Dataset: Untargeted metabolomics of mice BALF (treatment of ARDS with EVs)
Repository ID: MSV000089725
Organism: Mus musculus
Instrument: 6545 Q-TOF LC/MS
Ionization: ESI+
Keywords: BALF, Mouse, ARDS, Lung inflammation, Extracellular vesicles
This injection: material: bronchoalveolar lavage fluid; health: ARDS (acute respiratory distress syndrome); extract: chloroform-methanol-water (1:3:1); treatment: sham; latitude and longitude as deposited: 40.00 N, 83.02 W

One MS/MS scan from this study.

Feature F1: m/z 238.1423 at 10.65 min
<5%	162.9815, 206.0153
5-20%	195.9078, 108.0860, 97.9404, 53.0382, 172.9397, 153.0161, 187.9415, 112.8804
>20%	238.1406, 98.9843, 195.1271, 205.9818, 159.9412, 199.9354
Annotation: Composition C11H21NNaO3+; not identified further. Another ion of the same compound would help confirm this.
